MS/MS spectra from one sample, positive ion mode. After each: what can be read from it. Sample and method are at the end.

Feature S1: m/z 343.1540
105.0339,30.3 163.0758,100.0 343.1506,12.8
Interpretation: Tentatively Di(propylene glycol) dibenzoate, CC(COCC(C)OC(=O)c1ccccc1)OC(=O)c1ccccc1 (C20H22O5, [M+H]+). RT 0.9 min.
Candidates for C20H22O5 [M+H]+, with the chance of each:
52% Di(propylene glycol) dibenzoate, CC(COCC(C)OC(=O)c1ccccc1)OC(=O)c1ccccc1
22% 3-(3-benzoyloxypropoxy)propyl benzoate, O=C(OCCCOCCCOC(=O)c1ccccc1)c1ccccc1
9% 2-(2-benzoyloxypropoxy)propyl benzoate, CC(COC(=O)c1ccccc1)OCC(C)OC(=O)c1ccccc1
17% something else
Assigned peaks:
m/z 105.0339 C7H5O+
m/z 163.0758 C10H11O2+

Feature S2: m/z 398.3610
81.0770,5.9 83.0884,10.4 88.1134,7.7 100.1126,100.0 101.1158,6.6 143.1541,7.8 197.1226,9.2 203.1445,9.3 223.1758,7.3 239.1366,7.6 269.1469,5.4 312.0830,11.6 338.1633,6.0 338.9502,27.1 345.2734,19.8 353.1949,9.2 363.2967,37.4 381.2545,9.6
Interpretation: Best ion formula, uncertain: C24H48NO3+. This scan alone may not settle the call. RT 0.9 min.

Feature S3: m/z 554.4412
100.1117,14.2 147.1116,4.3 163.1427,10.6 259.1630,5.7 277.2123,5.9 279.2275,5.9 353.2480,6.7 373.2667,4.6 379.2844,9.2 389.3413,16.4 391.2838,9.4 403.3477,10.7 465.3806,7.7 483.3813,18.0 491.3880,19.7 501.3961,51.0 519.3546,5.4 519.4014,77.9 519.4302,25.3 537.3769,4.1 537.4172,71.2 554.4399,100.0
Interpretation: Ion formula C32H60NO6+; adduct and structure open. This scan alone may not settle the call. RT 1.0 min.
Assigned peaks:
m/z 379.2844 C23H39O4+
m/z 389.3413 C26H45O2+
m/z 403.3477 C26H45NO2+•
m/z 501.3961 C32H53O4+ (2 H2O + NH3 lost)
m/z 519.4302 C32H57NO4+•
m/z 537.4172 C32H57O6+ (NH3 lost)
m/z 554.4399 precursor

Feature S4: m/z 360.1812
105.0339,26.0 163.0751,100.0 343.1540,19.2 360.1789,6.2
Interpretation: Tentatively Di(propylene glycol) dibenzoate, CC(COCC(C)OC(=O)c1ccccc1)OC(=O)c1ccccc1 or a related isomer (C20H22O5, [M+NH4]+). RT 1.0 min.
Candidates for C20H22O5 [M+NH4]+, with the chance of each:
40% Di(propylene glycol) dibenzoate, CC(COCC(C)OC(=O)c1ccccc1)OC(=O)c1ccccc1
8% 3-(3-benzoyloxypropoxy)propyl benzoate, O=C(OCCCOCCCOC(=O)c1ccccc1)c1ccccc1
4% 2-(2-benzoyloxypropoxy)propyl benzoate, CC(COC(=O)c1ccccc1)OCC(C)OC(=O)c1ccccc1
3% 2-(1-benzoyloxypropan-2-yloxy)propyl benzoate, CC(COC(=O)c1ccccc1)OC(C)COC(=O)c1ccccc1
45% something else
Assigned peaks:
m/z 105.0339 C7H5O+
m/z 163.0751 C10H11O2+
m/z 343.1540 C20H23O5+ (NH3 lost)
m/z 360.1789 precursor

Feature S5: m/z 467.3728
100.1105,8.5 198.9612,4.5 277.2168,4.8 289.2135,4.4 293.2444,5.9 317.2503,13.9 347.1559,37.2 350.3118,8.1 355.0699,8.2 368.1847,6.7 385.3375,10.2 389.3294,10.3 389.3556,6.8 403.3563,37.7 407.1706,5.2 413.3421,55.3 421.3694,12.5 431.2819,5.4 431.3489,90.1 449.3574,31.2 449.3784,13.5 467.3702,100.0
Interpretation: Mass differences fit CH2O2 to 421.3694, 3 H2O to 413.3421, CH2O2 + H2O to 403.3563. RT 1.0 min.

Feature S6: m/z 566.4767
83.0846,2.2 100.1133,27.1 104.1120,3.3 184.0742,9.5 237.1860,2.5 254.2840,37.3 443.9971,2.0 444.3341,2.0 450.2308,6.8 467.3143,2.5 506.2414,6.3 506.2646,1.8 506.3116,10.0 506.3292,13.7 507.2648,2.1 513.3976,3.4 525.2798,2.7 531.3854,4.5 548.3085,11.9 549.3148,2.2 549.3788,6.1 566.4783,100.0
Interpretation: Best ion formula, uncertain: C34H64NO5+. The call may need more than this one scan. RT 1.0 min.
Assigned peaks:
m/z 100.1133 C6H14N+
m/z 184.0742 C9H12O4+•
m/z 237.1860 C15H25O2+
m/z 254.2840 C17H36N+
m/z 566.4783 precursor

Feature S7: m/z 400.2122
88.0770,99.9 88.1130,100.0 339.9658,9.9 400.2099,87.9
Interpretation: Small ions: 88.1130 C5H14N+, 88.0770 C4H10NO+. Candidate ion formulas, none certain: C23H30NO5+ 0.45. RT 1.0 min.

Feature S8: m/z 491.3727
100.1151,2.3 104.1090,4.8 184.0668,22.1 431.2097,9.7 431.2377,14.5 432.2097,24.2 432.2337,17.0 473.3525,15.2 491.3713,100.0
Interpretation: Best ion formula, uncertain: C30H51O5+. This scan alone may not settle the call. RT 1.1 min.

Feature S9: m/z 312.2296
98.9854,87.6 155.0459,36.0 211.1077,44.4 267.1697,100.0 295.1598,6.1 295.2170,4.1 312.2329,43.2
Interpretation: Best ion formula, uncertain: C14H35NO4P+. This scan alone may not settle the call. RT 1.1 min.

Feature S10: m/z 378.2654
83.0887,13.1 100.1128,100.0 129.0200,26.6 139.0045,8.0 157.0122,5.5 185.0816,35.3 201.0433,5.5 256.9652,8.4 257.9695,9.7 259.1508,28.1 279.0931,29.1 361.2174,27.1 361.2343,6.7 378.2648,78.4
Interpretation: Likely formula C22H35NO4 ([M+H]+, ion C22H36NO4+). Likely class: Benzene and substituted derivatives. This scan alone may not settle the call. RT 1.1 min.
Candidates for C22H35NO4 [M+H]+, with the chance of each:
14% CCCCCCCCOC(=O)c1ccccc1C(=O)OCCN(CC)CC
86% something else
Assigned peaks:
m/z 100.1128 C6H14N+
m/z 185.0816 C9H13O4+
m/z 378.2648 precursor

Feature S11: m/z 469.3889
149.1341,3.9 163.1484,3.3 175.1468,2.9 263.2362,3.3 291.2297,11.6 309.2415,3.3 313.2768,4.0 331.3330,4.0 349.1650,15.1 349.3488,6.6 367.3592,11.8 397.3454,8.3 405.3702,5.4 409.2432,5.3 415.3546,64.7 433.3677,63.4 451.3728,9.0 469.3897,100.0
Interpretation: Best ion formula, uncertain: C28H53O5+. This scan alone may not settle the call. RT 1.4 min.

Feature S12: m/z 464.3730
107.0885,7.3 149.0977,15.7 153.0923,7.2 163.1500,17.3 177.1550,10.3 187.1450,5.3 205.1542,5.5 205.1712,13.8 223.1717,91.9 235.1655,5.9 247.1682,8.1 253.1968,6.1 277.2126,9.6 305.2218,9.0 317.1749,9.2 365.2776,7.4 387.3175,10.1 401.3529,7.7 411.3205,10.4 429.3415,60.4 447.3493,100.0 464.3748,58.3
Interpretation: Best ion formula, uncertain: C28H50NO4+. This scan alone may not settle the call. RT 1.5 min.

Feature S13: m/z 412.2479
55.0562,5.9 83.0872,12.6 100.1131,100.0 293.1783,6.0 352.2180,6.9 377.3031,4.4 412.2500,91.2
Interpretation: Small ions: 100.1131 C6H14N+. Candidate ion formulas, none certain: C25H34NO4+ 0.47. RT 1.7 min.

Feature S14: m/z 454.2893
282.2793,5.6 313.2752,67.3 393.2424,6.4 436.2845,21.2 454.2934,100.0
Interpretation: Tentatively the lipid LPE 16:0 (C21H44NO7P, [M+H]+). RT 1.7 min.
Assigned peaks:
m/z 282.2793 C18H36NO+
m/z 313.2752 C19H37O3+
m/z 393.2424 C19H38O6P+ (C2H7NO lost)
m/z 436.2845 C21H43NO6P+ (H2O lost)
m/z 454.2934 precursor

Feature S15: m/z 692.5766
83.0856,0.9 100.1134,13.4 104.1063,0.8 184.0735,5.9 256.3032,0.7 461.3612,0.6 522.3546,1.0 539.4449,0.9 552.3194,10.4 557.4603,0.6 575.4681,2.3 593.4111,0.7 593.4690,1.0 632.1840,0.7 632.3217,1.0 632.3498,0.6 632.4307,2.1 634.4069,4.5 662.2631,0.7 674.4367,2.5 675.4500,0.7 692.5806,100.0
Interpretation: Small ions: 104.1063 C5H14NO+, 100.1134 C6H14N+, 83.0856 C6H11+. RT 1.8 min.

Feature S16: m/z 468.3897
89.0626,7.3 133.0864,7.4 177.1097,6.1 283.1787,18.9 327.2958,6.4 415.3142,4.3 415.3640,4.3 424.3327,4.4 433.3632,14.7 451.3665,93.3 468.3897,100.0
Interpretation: Tentatively Hexaethylene glycol monododecyl ether, CCCCCCCCCCCCOCCOCCOCCOCCOCCOCCO or a related isomer (C24H50O7, [M+NH4]+). Likely class: Organooxygen compounds. This scan alone may not settle the call. RT 1.8 min.
Candidates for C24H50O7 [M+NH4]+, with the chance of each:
64% Hexaethylene glycol monododecyl ether, CCCCCCCCCCCCOCCOCCOCCOCCOCCOCCO
36% something else
Assigned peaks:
m/z 451.3665 C24H51O7+ (NH3 lost)
m/z 468.3897 precursor

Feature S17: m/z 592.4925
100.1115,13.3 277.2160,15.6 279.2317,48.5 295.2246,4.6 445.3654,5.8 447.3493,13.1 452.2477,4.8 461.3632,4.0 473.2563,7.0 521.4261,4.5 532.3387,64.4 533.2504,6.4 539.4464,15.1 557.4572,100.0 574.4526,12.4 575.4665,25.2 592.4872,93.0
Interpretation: Mass differences fit NH3 to 575.4665, H2O + NH3 to 557.4572. Small ions: 100.1115 C6H14N+. RT 1.8 min.

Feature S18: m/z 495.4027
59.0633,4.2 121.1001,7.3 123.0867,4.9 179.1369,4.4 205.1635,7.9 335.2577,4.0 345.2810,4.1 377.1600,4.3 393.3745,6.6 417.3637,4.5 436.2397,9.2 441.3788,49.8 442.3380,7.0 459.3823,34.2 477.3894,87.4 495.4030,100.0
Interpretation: Best ion formula, uncertain: C30H55O5+. This scan alone may not settle the call. RT 1.8 min.

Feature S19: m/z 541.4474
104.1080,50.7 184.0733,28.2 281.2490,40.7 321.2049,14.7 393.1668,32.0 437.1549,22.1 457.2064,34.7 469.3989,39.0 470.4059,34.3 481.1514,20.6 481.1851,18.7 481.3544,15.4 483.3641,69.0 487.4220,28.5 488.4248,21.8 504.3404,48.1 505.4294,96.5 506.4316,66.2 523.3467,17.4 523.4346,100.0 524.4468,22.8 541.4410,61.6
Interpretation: Best ion formula, uncertain: C32H61O6+. This scan alone may not settle the call. RT 1.8 min.

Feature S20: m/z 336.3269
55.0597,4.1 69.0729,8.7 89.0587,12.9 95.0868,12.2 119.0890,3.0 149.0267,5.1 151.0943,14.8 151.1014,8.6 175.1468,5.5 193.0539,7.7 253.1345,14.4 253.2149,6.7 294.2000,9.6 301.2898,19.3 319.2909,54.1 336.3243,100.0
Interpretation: Mass differences fit H2O + NH3 to 301.2898. Small ions: 95.0868 C7H11+. RT 1.9 min.

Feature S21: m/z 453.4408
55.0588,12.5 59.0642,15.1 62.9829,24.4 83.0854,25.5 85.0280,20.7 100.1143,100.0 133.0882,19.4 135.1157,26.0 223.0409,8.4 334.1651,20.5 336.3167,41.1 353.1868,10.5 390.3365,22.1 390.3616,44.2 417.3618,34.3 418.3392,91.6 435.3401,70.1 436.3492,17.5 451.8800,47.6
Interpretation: Small ions: 85.0280 C4H5O2+, 83.0854 C6H11+. RT 1.9 min.

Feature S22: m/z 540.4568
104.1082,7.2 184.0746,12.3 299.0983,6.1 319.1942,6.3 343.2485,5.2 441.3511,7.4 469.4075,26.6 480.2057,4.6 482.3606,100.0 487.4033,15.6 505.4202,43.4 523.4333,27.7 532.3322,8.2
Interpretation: Mass differences fit NH3 to 523.4333, H2O + NH3 to 505.4202. Small ions: 104.1082 C5H14NO+. RT 1.9 min.

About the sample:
Run type: pooled QC
Method: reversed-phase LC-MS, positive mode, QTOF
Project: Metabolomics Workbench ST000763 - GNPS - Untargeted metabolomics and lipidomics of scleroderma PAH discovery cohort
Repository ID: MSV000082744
